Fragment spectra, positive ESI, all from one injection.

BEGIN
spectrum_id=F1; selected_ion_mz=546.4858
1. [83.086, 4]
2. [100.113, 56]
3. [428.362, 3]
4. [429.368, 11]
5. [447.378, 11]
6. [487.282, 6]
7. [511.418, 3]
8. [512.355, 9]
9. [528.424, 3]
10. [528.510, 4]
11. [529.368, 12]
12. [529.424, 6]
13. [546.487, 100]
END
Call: Small ions: 100.113 C6H14N+, 83.086 C6H11+. RT = 214 s

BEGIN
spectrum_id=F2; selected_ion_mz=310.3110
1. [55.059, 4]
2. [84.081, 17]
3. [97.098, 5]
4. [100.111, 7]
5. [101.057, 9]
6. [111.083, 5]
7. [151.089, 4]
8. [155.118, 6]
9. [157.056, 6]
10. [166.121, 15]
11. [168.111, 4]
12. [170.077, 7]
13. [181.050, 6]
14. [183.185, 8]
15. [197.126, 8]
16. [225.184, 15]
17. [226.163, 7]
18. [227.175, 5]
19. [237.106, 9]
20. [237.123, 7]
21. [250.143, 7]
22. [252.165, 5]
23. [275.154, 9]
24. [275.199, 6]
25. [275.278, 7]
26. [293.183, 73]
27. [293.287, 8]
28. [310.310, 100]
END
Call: Best ion formula, uncertain: C20H40NO+. RT = 216 s

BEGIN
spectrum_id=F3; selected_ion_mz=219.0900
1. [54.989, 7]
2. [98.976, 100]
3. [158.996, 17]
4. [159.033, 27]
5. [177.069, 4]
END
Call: Reads as metal adduct ion. RT = 220 s

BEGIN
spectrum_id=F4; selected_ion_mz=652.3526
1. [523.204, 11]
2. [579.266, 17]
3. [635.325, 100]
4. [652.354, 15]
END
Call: Best ion formula, uncertain: C34H56NO7P2+. RT = 222 s.
Peak assignments: m/z 652.354 precursor; m/z 635.325 C34H53O7P2+ (NH3 lost); m/z 579.266 C30H45O7P2+ (C4H11N lost); m/z 523.204 C26H37O7P2+

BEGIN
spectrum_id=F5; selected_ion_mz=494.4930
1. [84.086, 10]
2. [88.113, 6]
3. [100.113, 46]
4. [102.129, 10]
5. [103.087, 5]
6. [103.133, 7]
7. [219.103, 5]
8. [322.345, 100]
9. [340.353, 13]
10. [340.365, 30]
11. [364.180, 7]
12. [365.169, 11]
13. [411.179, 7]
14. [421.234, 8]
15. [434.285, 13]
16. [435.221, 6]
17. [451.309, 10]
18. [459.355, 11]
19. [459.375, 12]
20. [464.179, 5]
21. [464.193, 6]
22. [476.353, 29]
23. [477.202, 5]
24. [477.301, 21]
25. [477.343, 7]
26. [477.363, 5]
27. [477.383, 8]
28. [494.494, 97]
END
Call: Best ion formula, uncertain: C32H64NO2+. A better scan would help confirm this. RT = 224 s

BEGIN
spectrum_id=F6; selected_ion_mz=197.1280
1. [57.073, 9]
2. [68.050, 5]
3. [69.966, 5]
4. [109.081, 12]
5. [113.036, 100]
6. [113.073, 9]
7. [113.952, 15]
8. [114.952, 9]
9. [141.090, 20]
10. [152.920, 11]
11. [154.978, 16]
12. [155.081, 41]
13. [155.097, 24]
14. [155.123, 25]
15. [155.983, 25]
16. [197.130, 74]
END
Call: Ion C10H17N2O2+, likely [M+H]+ of C10H16N2O2; structure open. A better scan would help confirm this. RT = 223 s.
Chance of each structure for C10H16N2O2 [M+H]+: 1,3-dipropylpyrimidine-2,4-dione, CCCn1ccc(=O)n(CCC)c1=O 14%; something else 86%
Peak assignments: m/z 197.130 precursor; m/z 155.081 C7H11N2O2+ (C3H6 lost); m/z 141.090 C8H13O2+ (C2H4N2 lost); m/z 113.036 C4H5N2O2+ (C6H12 lost); m/z 68.050 C4H6N+

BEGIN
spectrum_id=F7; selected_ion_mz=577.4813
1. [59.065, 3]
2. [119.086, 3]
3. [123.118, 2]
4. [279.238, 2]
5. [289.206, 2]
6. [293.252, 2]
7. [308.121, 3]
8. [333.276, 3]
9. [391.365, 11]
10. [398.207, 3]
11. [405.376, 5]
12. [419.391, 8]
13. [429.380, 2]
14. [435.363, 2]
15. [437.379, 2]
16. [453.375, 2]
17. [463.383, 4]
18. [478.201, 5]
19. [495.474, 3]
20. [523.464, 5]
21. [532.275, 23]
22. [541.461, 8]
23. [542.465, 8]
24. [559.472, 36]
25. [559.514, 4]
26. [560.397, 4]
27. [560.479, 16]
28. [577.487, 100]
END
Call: Best ion formula, uncertain: C36H65O5+. RT = 212 s.
Peak assignments: m/z 577.487 precursor; m/z 559.472 C36H63O4+ (H2O lost); m/z 541.461 C36H61O3+ (2 H2O lost); m/z 495.474 C32H63O3+ (C4H2O2 lost); m/z 419.391 C28H51O2+; m/z 405.376 C27H49O2+; m/z 333.276 C22H37O2+; m/z 123.118 C9H15+; m/z 119.086 C9H11+

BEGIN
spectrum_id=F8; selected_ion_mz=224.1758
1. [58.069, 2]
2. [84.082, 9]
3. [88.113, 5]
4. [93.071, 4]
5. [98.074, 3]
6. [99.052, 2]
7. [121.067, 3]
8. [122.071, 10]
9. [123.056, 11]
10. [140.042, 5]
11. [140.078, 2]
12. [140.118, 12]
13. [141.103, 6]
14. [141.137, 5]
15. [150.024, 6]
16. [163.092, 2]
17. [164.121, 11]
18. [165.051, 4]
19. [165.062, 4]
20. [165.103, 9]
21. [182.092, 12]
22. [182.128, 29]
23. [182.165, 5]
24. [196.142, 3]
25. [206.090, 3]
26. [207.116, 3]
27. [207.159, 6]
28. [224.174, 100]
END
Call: Mass differences fit C2H2O to 182.165, C3H6 to 182.128, C3H9N to 165.103. Small ions: 141.103 C7H13N2O+, 93.071 C7H9+, 88.113 C5H14N+, 84.082 C5H10N+. Possible markers: 84.082 (lysine or pipecolate immonium). RT = 218 s

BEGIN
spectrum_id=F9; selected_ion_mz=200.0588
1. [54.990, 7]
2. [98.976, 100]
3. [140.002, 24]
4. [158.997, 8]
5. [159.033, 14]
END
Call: Probably not a sample metabolite as such: calcium adduct ion, CaC7H14NO3+. RT = 218 s

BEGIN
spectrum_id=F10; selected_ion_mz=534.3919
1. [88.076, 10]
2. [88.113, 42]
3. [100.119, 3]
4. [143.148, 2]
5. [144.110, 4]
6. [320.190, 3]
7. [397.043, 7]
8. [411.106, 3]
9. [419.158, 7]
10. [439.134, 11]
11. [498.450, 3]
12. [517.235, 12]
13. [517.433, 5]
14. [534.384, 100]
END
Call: Small ions: 88.113 C5H14N+, 88.076 C4H10NO+. RT = 221 s

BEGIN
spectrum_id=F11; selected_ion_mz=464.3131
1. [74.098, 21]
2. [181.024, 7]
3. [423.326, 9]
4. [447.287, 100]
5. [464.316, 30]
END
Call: Formula candidates: C25H42N3O5+ (43% of fragment height). Under C25H42N3O5+: fragments: 447.287 C25H39N2O5+, 181.024 C7H5N2O4+. Mass differences fit NH3 to 447.287. RT = 221 s

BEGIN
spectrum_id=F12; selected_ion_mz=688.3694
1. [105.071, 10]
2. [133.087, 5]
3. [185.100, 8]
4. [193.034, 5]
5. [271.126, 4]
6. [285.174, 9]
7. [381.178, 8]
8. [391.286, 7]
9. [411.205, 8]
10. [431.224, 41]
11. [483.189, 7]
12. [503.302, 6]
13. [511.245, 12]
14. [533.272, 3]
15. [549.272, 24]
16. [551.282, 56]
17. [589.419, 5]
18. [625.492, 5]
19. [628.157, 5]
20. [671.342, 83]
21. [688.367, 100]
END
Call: Formula candidates: C32H59NNaO11S+ (94% of fragment height). Mass differences fit NH3 to 671.342. Small ions: 105.071 C8H9+. RT = 217 s

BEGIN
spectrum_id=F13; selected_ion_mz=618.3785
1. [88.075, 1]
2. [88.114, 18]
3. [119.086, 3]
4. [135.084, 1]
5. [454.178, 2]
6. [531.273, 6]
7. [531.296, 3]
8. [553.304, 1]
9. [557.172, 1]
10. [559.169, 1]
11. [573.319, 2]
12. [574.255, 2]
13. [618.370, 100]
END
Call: Mass differences fit C2H7N to 573.319. Small ions: 119.086 C9H11+, 88.075 C4H10NO+. RT = 212 s

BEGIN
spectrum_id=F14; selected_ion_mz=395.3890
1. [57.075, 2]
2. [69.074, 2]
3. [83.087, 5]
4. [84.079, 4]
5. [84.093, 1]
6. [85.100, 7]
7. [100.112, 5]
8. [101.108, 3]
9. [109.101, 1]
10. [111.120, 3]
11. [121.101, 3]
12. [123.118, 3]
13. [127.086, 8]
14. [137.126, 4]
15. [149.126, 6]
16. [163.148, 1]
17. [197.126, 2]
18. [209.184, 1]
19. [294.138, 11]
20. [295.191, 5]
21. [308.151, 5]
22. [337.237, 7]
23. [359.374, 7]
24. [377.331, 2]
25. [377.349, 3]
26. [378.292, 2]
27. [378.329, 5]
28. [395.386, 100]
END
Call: Small ions: 163.148 C12H19+, 123.118 C9H15+, 109.101 C8H13+, 101.108 C5H13N2+, 100.112 C6H14N+, 85.100 C6H13+, 83.087 C6H11+. RT = 221 s

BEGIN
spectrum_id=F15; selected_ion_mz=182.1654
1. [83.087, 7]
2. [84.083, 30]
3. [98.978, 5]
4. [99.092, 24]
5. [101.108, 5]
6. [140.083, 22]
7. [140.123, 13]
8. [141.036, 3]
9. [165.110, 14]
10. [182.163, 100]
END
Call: Small ions: 101.108 C5H13N2+, 99.092 C5H11N2+. RT = 215 s

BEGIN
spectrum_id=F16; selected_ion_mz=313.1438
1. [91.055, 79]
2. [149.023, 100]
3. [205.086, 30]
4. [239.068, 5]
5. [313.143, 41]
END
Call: Likely Benzyl butyl phthalate, CCCCOC(=O)c1ccccc1C(=O)OCc1ccccc1 or a close isomer (C19H20O4, [M+H]+). Likely class: Benzene and substituted derivatives. RT = 219 s.
Chance of each structure for C19H20O4 [M+H]+: Benzyl butyl phthalate, CCCCOC(=O)c1ccccc1C(=O)OCc1ccccc1 45%; something else 55%
Peak assignments: m/z 313.143 precursor; m/z 205.086 C12H13O3+; m/z 149.023 C8H5O3+; m/z 91.055 C7H7+

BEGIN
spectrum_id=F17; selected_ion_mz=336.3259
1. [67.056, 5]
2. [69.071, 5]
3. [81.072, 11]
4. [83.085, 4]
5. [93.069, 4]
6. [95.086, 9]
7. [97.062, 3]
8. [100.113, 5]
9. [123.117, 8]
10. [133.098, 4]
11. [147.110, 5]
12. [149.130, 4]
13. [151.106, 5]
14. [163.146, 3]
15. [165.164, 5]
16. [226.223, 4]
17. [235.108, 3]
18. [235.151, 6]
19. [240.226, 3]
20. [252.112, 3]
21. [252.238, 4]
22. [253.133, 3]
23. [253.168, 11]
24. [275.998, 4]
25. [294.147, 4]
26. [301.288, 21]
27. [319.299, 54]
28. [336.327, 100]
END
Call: Best ion formula, uncertain: C22H42NO+. RT = 228 s.
Peak assignments: m/z 336.327 precursor; m/z 319.299 C22H39O+ (NH3 lost); m/z 301.288 C22H37+ (H2O + NH3 lost); m/z 165.164 C12H21+; m/z 123.117 C9H15+; m/z 100.113 C6H14N+; m/z 95.086 C7H11+; m/z 93.069 C7H9+; m/z 83.085 C6H11+; m/z 69.071 C5H9+

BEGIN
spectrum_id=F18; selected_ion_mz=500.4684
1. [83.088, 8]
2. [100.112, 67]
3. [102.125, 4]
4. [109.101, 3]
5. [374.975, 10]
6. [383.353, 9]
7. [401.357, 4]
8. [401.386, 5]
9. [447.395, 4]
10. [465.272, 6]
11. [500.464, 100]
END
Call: Formula candidates: C30H62NO4+ (46% of fragment height). Small ions: 100.112 C6H14N+. RT = 217 s

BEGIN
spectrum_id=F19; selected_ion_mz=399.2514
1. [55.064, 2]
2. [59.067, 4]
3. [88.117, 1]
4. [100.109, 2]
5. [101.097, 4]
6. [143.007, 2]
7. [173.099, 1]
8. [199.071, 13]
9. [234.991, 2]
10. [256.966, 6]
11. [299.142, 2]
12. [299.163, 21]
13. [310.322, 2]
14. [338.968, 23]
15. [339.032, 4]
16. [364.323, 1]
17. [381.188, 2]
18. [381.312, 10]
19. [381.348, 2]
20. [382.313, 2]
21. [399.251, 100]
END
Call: Composition C18H40O7P+; not identified further. A better scan would help confirm this. RT = 211 s

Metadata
Sample origin: Homo sapiens
Treatment: rest
Material: plasma
Method: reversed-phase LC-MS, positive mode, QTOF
Clinical group: scleroderma with PAH
Data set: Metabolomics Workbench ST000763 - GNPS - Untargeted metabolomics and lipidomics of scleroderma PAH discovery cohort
